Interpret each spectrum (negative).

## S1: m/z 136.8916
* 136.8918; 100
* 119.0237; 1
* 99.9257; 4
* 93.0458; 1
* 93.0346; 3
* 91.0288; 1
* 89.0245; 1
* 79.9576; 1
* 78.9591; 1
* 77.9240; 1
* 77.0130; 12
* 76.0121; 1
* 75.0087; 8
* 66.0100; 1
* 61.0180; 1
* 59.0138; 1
No confident match or formula. It comes off at 248 s. Collision energy 40.

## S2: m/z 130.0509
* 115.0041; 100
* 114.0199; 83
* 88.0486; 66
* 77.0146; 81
The ion is C5H8NO3-. Some main peaks are unassigned, so the spectrum may be mixed. The spectrum may be mixed. It comes off at 248 s. Collision energy 20.

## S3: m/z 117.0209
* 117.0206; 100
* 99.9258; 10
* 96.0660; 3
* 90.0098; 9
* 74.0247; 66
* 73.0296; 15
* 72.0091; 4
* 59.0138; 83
By mass alone: 73.0296 C3H5O2-, 59.0138 C2H3O2-. The spectrum may be mixed. It comes off at 250 s. Collision energy 40.

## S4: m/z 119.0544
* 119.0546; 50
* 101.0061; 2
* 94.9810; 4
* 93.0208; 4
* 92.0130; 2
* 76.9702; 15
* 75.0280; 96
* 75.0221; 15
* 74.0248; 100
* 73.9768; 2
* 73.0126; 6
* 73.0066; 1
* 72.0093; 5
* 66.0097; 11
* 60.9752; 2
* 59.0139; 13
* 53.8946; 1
The ion is C4H8NO3-. The selected precursor is its M+1 isotope peak. The spectrum may be mixed. It comes off at 251 s. Collision energy 40.

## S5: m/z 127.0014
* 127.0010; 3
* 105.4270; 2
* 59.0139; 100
Likely Glyceric acid, O=C(O)C(O)CO (C3H6O4, [M+Na-2H]-). Another ion of the same compound would help confirm this. Confidence 0.73. It comes off at 251 s. Collision energy 40.
Assigned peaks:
- 127.0010: C3H4NaO4- precursor
- 59.0139: C2H3O2- acetate or sugar cross-ring ion

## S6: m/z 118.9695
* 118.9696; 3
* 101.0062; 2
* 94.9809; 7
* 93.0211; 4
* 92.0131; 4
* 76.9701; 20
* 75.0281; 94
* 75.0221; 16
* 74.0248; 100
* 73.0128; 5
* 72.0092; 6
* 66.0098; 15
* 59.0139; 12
No annotation. The spectrum may be mixed. It comes off at 252 s. Collision energy 40.

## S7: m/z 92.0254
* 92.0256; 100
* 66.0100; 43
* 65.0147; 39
Likely formula C4H3N3 ([M-H]-, ion C4H2N3-). Confidence 0.99. The spectrum may be mixed. It comes off at 253 s. Collision energy 40.
Assigned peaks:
- 92.0256: C4H2N3- precursor
- 65.0147: C3HN2- (loss of HCN)

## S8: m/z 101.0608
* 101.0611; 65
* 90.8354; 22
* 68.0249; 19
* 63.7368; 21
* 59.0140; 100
Likely formula C5H10O2 ([M-H]-, ion C5H9O2-). A better scan would help confirm this. Confidence 0.84. It comes off at 253 s. Collision energy 50.
Assigned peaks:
- 101.0611: C5H9O2- precursor
- 59.0140: C2H3O2- (loss of C3H6)
Possible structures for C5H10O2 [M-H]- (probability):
- 2-methylcyclobutane-1,1-diol, CC1CCC1(O)O (0.34)
- Ethyl propionate, CCOC(=O)CC (0.06)
- something else (0.60)

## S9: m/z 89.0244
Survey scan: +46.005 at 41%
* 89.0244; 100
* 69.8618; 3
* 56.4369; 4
The ion is C3H5O3-. A better scan would help confirm this. It comes off at 255 s. Collision energy 30.

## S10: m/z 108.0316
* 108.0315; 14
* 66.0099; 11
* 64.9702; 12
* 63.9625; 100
Tentative composition C3H2N5-. May be an in-source fragment. Some main peaks are unassigned, so the spectrum may be mixed. It comes off at 257 s. Collision energy 40.

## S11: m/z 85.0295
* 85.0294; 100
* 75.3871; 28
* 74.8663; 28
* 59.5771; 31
The ion is C4H5O2-. A better scan would help confirm this. The spectrum may be mixed. It comes off at 259 s. Collision energy 10.

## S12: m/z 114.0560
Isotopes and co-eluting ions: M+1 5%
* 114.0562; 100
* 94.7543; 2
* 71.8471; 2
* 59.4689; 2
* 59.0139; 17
The ion is C5H8NO2-. A better scan would help confirm this. Confidence 0.96. It comes off at 260 s. Collision energy 40.
Assigned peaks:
- 114.0562: C5H8NO2- precursor
- 59.0139: C2H3O2- (loss of C3H5N)

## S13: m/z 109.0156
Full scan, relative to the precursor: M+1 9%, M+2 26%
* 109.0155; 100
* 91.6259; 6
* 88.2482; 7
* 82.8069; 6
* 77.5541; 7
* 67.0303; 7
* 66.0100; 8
Likely formula C3H2N4O ([M-H]-, ion C3HN4O-). It comes off at 260 s. Collision energy 40.

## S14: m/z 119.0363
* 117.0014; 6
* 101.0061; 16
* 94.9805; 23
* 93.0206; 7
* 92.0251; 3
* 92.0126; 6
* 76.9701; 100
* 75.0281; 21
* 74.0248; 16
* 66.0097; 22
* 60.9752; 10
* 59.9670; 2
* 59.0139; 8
By mass alone: 59.0139 C2H3O2-. The spectrum may be mixed. It comes off at 261 s. Collision energy 40.

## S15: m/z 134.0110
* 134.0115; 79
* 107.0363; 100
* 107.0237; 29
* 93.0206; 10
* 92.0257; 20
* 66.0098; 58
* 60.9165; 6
No confident match or formula. The spectrum may be mixed. It comes off at 265 s. Collision energy 40.

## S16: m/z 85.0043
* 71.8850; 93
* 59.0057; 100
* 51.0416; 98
Tentative composition C2HN2O2-. Some main peaks are unassigned, so the spectrum may be mixed. The spectrum may be mixed. It comes off at 270 s. Collision energy 20.

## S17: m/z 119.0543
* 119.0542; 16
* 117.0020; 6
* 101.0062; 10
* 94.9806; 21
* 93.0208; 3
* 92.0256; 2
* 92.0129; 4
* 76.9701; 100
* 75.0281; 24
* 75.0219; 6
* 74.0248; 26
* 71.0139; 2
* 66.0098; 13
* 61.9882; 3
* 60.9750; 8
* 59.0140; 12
The ion is C4H8NO3-. The selected precursor is its M+1 isotope peak. The spectrum may be mixed. It comes off at 272 s. Collision energy 40.

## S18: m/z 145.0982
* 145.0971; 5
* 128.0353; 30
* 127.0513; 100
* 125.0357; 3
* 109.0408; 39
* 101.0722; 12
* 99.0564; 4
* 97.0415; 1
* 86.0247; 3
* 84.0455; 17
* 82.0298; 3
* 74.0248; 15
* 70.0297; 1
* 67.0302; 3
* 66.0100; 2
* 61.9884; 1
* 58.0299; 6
The ion is C6H13N2O2-. Some main peaks are unassigned, so the spectrum may be mixed. The spectrum may be mixed. It comes off at 272 s. Collision energy 30.

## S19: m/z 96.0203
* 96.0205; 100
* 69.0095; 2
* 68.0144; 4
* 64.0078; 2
Likely formula C3H3N3O ([M-H]-, ion C3H2N3O-). It comes off at 274 s. Collision energy 40.

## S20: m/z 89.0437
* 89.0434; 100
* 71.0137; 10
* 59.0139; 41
[M-H]- of C3H7NO2; best candidate, uncertain: beta-Alanine, NCCC(=O)O. The selected precursor is its M+1 isotope peak. Confidence 0.68. The spectrum may be mixed. It comes off at 274 s. Collision energy 40.

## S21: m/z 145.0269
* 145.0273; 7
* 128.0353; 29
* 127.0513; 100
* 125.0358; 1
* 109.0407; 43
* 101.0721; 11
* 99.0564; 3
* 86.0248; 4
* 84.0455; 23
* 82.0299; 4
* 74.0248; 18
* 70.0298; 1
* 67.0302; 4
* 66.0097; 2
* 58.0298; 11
By mass alone: 74.0248 C2H4NO2-, 58.0298 C2H4NO-. Commonly read as 74.0248 (glycinate), though other structures fit. The spectrum may be mixed. It comes off at 276 s. Collision energy 40.

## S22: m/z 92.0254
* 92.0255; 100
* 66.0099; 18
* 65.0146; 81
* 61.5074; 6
Likely formula C4H3N3 ([M-H]-, ion C4H2N3-). Confidence 0.99. It comes off at 276 s. Collision energy 40.
Assigned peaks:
- 92.0255: C4H2N3- precursor
- 65.0146: C3HN2- (loss of HCN)

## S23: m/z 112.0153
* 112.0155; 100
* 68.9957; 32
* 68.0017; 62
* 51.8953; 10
Likely formula C3H3N3O2 ([M-H]-, ion C3H2N3O2-). Confidence 0.83. The spectrum may be mixed. It comes off at 278 s. Collision energy 40.
Assigned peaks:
- 112.0155: C3H2N3O2- precursor
- 68.0017: C2N2O-•

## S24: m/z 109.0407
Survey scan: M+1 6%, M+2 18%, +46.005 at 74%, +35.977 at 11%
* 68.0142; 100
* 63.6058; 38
Likely formula C5H6N2O ([M-H]-, ion C5H5N2O-). A better scan would help confirm this. Confidence 0.92. It comes off at 280 s. Collision energy 30.
Assigned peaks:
- 68.0142: C3H2NO- (loss of C2H3N)
Possible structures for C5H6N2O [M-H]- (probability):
- 1-Acetylimidazole, CC(=O)n1ccnc1 (0.33)
- something else (0.67)

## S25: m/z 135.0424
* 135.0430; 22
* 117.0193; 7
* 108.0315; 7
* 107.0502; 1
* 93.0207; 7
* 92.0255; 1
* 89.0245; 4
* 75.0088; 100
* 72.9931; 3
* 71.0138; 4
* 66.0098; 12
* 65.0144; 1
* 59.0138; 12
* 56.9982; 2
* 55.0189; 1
Likely formula C4H4N6 ([M-H]-, ion C4H3N6-). Some main peaks are unassigned, so the spectrum may be mixed. The spectrum may be mixed. It comes off at 280 s. Collision energy 40.

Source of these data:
Instrument: Thermo Orbitrap Exploris 120
Run type: pooled QC
Run details: chromatography: HILIC; Atlantis Premier BEH Z-HILIC Column (2.1 × 100 mm, 1.7 μm); material: Tumor cells
Dataset: Metabolic Flux Analysis of Glycolysis and the Pentose Phosphate Pathway Using U-¹³C-Glucose Stable Isotope Tracing in Wild-type and sgTIGAR HT-29 Cl.16E Cells
